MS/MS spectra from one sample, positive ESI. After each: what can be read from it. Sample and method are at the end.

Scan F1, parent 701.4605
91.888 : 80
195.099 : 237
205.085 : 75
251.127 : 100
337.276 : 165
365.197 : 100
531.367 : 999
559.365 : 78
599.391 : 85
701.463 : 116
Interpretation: Unassigned. RT = 12.1 min

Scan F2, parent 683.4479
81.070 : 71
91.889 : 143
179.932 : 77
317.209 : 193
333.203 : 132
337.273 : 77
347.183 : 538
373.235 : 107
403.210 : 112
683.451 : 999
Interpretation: Not annotated. RT = 12.1 min

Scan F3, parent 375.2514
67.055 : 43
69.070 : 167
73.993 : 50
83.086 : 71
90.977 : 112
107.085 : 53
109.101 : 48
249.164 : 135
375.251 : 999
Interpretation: Tentatively the lipid MG 18:3 (C21H36O4, [M+Na]+). This ion alone may not settle the call. (p = 0.55). RT = 11.4 min.
Fragment ions: 67.055 = C5H7+; 69.070 = C5H9+; 83.086 = C6H11+; 107.085 = C8H11+; 109.101 = C8H13+; 375.251 = precursor

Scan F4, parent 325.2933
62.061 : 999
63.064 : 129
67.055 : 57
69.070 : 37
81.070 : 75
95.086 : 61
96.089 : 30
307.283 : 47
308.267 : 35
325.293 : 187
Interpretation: Tentatively the lipid NAE 18:2 (C20H37NO2, [M+H]+). What was isolated is the M+1 isotope of that ion. (p = 0.64). RT = 11.5 min

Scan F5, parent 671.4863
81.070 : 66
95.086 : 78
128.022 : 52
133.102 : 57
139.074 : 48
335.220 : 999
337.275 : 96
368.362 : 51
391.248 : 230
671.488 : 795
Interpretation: No confident match or formula. RT = 12.6 min

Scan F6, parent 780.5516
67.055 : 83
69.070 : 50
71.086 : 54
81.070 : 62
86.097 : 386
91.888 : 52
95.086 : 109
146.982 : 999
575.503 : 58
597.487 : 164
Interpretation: Ion C42H80NNaO8P+, likely [M+Na]+ of C42H80NO8P; structure open. Class: Glycerophospholipids. (p = 0.76). RT = 12.5 min.
Fragment ions: 67.055 = C5H7+; 69.070 = C5H9+; 71.086 = C5H11+; 81.070 = C6H9+; 86.097 = C5H12N+; 95.086 = C7H11+; 146.982 = C2H5NaO4P+

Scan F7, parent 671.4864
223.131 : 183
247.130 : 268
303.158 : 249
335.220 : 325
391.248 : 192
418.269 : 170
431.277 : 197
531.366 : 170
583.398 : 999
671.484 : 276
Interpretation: Ion C39H68NaO7+, likely [M+Na]+ of C39H68O7; structure open. (p = 0.87). RT = 13.0 min.
Fragment ions: 223.131 = C11H20NaO3+; 247.130 = C13H20NaO3+; 303.158 = C16H24NaO4+; 335.220 = C18H32NaO4+; 391.248 = C23H35O5+; 418.269 = C23H39NaO5+•; 431.277 = C24H40NaO5+; 531.366 = C30H52NaO6+; 583.398 = C34H56NaO6+ (C5H12O lost); 671.484 = precursor

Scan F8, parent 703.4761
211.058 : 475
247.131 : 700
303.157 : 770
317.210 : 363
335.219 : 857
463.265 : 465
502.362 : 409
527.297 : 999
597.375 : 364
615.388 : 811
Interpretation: Unknown. RT = 12.1 min

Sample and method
MS platform: Q Exactive
Material: Burger
Extract: methanol-water 1:1
Method: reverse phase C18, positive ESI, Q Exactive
Dataset: Burger ingredients common human diet
Repository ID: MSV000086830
